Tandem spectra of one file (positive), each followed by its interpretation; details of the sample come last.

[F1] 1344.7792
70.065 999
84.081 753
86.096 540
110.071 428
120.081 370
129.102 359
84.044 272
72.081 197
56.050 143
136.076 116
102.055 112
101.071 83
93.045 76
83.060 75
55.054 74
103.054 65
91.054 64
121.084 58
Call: Fragments with one fitting formula: 120.081 C8H10N+, 110.071 C5H8N3+, 86.096 C5H12N+, 84.081 C5H10N+, 70.065 C4H8N+. Often a marker: 120.081 (phenylalanine immonium), 110.071 (histidine immonium), 86.096 (leucine or isoleucine immonium); isomers are possible. No confident formula. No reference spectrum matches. tR 6.5 min.

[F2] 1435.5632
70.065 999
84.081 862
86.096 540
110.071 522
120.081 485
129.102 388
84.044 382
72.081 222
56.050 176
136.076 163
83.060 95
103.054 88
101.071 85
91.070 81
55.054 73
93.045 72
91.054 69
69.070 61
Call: Fragments with one fitting formula: 120.081 C8H10N+, 110.071 C5H8N3+, 86.096 C5H12N+, 84.081 C5H10N+, 70.065 C4H8N+. Often a marker: 120.081 (phenylalanine immonium), 110.071 (histidine immonium), 86.096 (leucine or isoleucine immonium); isomers are possible. No confident formula. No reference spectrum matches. tR 7.0 min.

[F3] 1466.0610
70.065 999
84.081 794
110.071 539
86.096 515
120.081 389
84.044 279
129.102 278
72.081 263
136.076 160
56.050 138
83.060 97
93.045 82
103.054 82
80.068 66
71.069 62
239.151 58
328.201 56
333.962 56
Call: Fragments with one fitting formula: 120.081 C8H10N+, 110.071 C5H8N3+, 86.096 C5H12N+, 84.081 C5H10N+, 70.065 C4H8N+. Often a marker: 120.081 (phenylalanine immonium), 110.071 (histidine immonium), 86.096 (leucine or isoleucine immonium); isomers are possible. No confident formula. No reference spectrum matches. tR 7.1 min.

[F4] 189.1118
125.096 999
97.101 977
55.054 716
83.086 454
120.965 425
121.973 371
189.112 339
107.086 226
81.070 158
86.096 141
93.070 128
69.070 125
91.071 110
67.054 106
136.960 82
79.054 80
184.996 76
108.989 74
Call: Losses from the precursor: CH2O2 + H2O to 125.096. Fragments with one fitting formula: 125.096 C8H13O+, 97.101 C7H13+, 83.086 C6H11+, 81.070 C6H9+, 55.054 C4H7+. No confident formula. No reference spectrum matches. tR 6.5 min.

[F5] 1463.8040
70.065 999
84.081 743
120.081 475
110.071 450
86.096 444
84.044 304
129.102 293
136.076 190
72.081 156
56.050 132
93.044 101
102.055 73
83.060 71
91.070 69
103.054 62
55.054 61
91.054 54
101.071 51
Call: Fragments with one fitting formula: 120.081 C8H10N+, 110.071 C5H8N3+, 86.096 C5H12N+, 84.081 C5H10N+, 70.065 C4H8N+. Often a marker: 120.081 (phenylalanine immonium), 110.071 (histidine immonium), 86.096 (leucine or isoleucine immonium); isomers are possible. No confident formula. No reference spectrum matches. tR 5.8 min.

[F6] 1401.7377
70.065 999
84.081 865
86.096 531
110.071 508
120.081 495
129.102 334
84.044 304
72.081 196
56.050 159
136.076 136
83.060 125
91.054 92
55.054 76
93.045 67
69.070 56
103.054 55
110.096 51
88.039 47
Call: Fragments with one fitting formula: 120.081 C8H10N+, 110.071 C5H8N3+, 86.096 C5H12N+, 84.081 C5H10N+, 70.065 C4H8N+. Often a marker: 120.081 (phenylalanine immonium), 110.071 (histidine immonium), 86.096 (leucine or isoleucine immonium); isomers are possible. No confident formula. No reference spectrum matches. tR 6.1 min.

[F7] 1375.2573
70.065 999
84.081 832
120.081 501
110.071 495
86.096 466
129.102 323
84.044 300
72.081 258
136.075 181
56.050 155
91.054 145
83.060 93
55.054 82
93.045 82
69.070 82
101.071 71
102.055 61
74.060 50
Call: Fragments with one fitting formula: 120.081 C8H10N+, 110.071 C5H8N3+, 86.096 C5H12N+, 84.081 C5H10N+, 70.065 C4H8N+. Often a marker: 120.081 (phenylalanine immonium), 110.071 (histidine immonium), 86.096 (leucine or isoleucine immonium); isomers are possible. No confident formula. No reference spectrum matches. tR 6.9 min.

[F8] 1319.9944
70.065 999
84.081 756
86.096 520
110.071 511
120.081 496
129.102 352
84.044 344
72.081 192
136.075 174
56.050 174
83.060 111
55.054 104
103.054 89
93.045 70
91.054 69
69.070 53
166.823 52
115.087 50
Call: Fragments with one fitting formula: 120.081 C8H10N+, 110.071 C5H8N3+, 86.096 C5H12N+, 84.081 C5H10N+, 70.065 C4H8N+. Often a marker: 120.081 (phenylalanine immonium), 110.071 (histidine immonium), 86.096 (leucine or isoleucine immonium); isomers are possible. No confident formula. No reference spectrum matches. tR 5.9 min.

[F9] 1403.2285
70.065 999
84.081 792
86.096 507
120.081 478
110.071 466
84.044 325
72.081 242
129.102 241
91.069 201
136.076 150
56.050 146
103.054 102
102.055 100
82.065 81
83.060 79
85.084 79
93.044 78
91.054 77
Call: Fragments with one fitting formula: 120.081 C8H10N+, 110.071 C5H8N3+, 86.096 C5H12N+, 84.081 C5H10N+, 70.065 C4H8N+. Often a marker: 120.081 (phenylalanine immonium), 110.071 (histidine immonium), 86.096 (leucine or isoleucine immonium); isomers are possible. No confident formula. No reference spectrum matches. tR 6.7 min.

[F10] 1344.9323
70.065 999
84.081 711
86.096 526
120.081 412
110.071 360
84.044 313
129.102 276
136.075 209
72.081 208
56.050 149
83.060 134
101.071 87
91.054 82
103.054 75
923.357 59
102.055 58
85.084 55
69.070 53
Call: Fragments with one fitting formula: 120.081 C8H10N+, 110.071 C5H8N3+, 86.096 C5H12N+, 84.081 C5H10N+, 70.065 C4H8N+. Often a marker: 120.081 (phenylalanine immonium), 110.071 (histidine immonium), 86.096 (leucine or isoleucine immonium); isomers are possible. No confident formula. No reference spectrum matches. tR 6.3 min.

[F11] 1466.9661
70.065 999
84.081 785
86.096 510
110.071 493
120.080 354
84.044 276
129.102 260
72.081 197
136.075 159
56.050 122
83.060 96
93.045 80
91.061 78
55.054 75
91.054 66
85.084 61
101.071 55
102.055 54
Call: Fragments with one fitting formula: 120.080 C8H10N+, 110.071 C5H8N3+, 86.096 C5H12N+, 84.081 C5H10N+, 70.065 C4H8N+. Often a marker: 120.080 (phenylalanine immonium), 110.071 (histidine immonium), 86.096 (leucine or isoleucine immonium); isomers are possible. No confident formula. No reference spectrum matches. tR 6.8 min.

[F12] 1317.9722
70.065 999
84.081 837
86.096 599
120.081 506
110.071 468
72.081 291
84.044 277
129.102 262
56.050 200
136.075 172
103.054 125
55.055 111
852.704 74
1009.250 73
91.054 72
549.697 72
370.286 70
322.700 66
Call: Fragments with one fitting formula: 120.081 C8H10N+, 110.071 C5H8N3+, 86.096 C5H12N+, 84.081 C5H10N+, 70.065 C4H8N+. Often a marker: 120.081 (phenylalanine immonium), 110.071 (histidine immonium), 86.096 (leucine or isoleucine immonium); isomers are possible. No confident formula. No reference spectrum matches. tR 6.5 min.

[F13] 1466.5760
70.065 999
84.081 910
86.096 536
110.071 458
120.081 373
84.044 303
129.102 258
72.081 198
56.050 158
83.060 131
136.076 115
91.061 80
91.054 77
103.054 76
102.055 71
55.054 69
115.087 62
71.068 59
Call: Fragments with one fitting formula: 120.081 C8H10N+, 110.071 C5H8N3+, 86.096 C5H12N+, 84.081 C5H10N+, 70.065 C4H8N+. Often a marker: 120.081 (phenylalanine immonium), 110.071 (histidine immonium), 86.096 (leucine or isoleucine immonium); isomers are possible. No confident formula. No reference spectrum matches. tR 6.0 min.

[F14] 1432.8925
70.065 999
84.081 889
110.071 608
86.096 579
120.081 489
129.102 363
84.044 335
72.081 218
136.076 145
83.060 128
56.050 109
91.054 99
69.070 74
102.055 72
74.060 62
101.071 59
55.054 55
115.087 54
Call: Fragments with one fitting formula: 120.081 C8H10N+, 110.071 C5H8N3+, 86.096 C5H12N+, 84.081 C5H10N+, 70.065 C4H8N+. Often a marker: 120.081 (phenylalanine immonium), 110.071 (histidine immonium), 86.096 (leucine or isoleucine immonium); isomers are possible. No confident formula. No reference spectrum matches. tR 6.2 min.

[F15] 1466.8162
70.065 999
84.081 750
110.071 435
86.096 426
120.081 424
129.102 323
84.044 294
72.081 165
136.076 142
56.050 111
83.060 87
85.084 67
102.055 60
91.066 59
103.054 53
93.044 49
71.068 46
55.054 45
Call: Fragments with one fitting formula: 120.081 C8H10N+, 110.071 C5H8N3+, 86.096 C5H12N+, 84.081 C5H10N+, 70.065 C4H8N+. Often a marker: 120.081 (phenylalanine immonium), 110.071 (histidine immonium), 86.096 (leucine or isoleucine immonium); isomers are possible. No confident formula. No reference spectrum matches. tR 6.6 min.

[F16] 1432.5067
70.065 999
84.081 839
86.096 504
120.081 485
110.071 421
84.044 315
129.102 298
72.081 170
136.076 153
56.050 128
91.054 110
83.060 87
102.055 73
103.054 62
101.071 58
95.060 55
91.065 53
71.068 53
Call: Fragments with one fitting formula: 120.081 C8H10N+, 110.071 C5H8N3+, 86.096 C5H12N+, 84.081 C5H10N+, 70.065 C4H8N+. Often a marker: 120.081 (phenylalanine immonium), 110.071 (histidine immonium), 86.096 (leucine or isoleucine immonium); isomers are possible. No confident formula. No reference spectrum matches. tR 6.6 min.

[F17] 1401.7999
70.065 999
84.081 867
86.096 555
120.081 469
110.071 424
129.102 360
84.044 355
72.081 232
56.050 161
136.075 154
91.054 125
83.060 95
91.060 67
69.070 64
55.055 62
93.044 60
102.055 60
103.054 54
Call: Fragments with one fitting formula: 120.081 C8H10N+, 110.071 C5H8N3+, 86.096 C5H12N+, 84.081 C5H10N+, 70.065 C4H8N+. Often a marker: 120.081 (phenylalanine immonium), 110.071 (histidine immonium), 86.096 (leucine or isoleucine immonium); isomers are possible. No confident formula. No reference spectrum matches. tR 6.7 min.

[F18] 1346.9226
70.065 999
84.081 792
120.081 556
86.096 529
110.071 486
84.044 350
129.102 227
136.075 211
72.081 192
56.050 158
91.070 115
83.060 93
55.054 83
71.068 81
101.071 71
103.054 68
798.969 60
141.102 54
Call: Fragments with one fitting formula: 120.081 C8H10N+, 110.071 C5H8N3+, 86.096 C5H12N+, 84.081 C5H10N+, 70.065 C4H8N+. Often a marker: 120.081 (phenylalanine immonium), 110.071 (histidine immonium), 86.096 (leucine or isoleucine immonium); isomers are possible. No confident formula. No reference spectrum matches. tR 6.1 min.

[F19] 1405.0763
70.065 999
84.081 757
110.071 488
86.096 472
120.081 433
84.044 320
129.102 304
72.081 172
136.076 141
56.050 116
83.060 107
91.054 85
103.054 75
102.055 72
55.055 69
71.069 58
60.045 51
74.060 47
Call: Fragments with one fitting formula: 120.081 C8H10N+, 110.071 C5H8N3+, 86.096 C5H12N+, 84.081 C5H10N+, 70.065 C4H8N+. Often a marker: 120.081 (phenylalanine immonium), 110.071 (histidine immonium), 86.096 (leucine or isoleucine immonium); isomers are possible. No confident formula. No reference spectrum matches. tR 6.3 min.

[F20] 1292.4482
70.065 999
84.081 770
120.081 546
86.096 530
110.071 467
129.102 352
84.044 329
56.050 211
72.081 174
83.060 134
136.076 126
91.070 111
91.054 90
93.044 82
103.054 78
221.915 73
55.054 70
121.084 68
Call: Fragments with one fitting formula: 120.081 C8H10N+, 110.071 C5H8N3+, 86.096 C5H12N+, 84.081 C5H10N+, 70.065 C4H8N+. Often a marker: 120.081 (phenylalanine immonium), 110.071 (histidine immonium), 86.096 (leucine or isoleucine immonium); isomers are possible. No confident formula. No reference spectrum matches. tR 6.0 min.

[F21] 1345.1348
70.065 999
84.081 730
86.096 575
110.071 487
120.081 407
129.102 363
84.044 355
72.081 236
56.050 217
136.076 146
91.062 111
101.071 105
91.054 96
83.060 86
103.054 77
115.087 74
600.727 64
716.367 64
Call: Fragments with one fitting formula: 120.081 C8H10N+, 110.071 C5H8N3+, 86.096 C5H12N+, 84.081 C5H10N+, 70.065 C4H8N+. Often a marker: 120.081 (phenylalanine immonium), 110.071 (histidine immonium), 86.096 (leucine or isoleucine immonium); isomers are possible. No confident formula. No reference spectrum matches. tR 7.0 min.

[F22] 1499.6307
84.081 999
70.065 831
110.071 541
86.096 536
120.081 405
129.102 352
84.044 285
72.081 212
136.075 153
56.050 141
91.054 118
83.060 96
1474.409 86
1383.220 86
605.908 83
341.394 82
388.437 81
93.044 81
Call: Fragments with one fitting formula: 120.081 C8H10N+, 110.071 C5H8N3+, 86.096 C5H12N+, 84.081 C5H10N+, 70.065 C4H8N+. Often a marker: 120.081 (phenylalanine immonium), 110.071 (histidine immonium), 86.096 (leucine or isoleucine immonium); isomers are possible. No confident formula. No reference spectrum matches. tR 6.0 min.

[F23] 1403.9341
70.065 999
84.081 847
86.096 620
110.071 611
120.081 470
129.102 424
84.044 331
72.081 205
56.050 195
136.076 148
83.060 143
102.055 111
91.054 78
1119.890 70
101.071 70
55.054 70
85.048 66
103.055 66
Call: Fragments with one fitting formula: 120.081 C8H10N+, 110.071 C5H8N3+, 86.096 C5H12N+, 84.081 C5H10N+, 70.065 C4H8N+. Often a marker: 120.081 (phenylalanine immonium), 110.071 (histidine immonium), 86.096 (leucine or isoleucine immonium); isomers are possible. No confident formula. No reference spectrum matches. tR 6.9 min.

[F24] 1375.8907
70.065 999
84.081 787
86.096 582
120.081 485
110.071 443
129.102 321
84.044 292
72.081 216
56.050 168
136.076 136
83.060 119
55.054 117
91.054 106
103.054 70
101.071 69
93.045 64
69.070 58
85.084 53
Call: Fragments with one fitting formula: 120.081 C8H10N+, 110.071 C5H8N3+, 86.096 C5H12N+, 84.081 C5H10N+, 70.065 C4H8N+. Often a marker: 120.081 (phenylalanine immonium), 110.071 (histidine immonium), 86.096 (leucine or isoleucine immonium); isomers are possible. No confident formula. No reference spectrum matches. tR 5.9 min.

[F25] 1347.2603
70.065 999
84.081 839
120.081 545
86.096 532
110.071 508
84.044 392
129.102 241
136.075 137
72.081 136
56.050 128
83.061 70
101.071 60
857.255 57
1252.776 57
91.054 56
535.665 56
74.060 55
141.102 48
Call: Fragments with one fitting formula: 120.081 C8H10N+, 110.071 C5H8N3+, 86.096 C5H12N+, 84.081 C5H10N+, 70.065 C4H8N+. Often a marker: 120.081 (phenylalanine immonium), 110.071 (histidine immonium), 86.096 (leucine or isoleucine immonium); isomers are possible. No confident formula. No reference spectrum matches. tR 6.9 min.

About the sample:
Organism or sample type: Mus musculus
Mass spectrometer: Q Exactive
Extract: 70% methanol
Genotype: wild type
Material: blood serum
Dataset: BAAT knockout mouse metabolome
Accession: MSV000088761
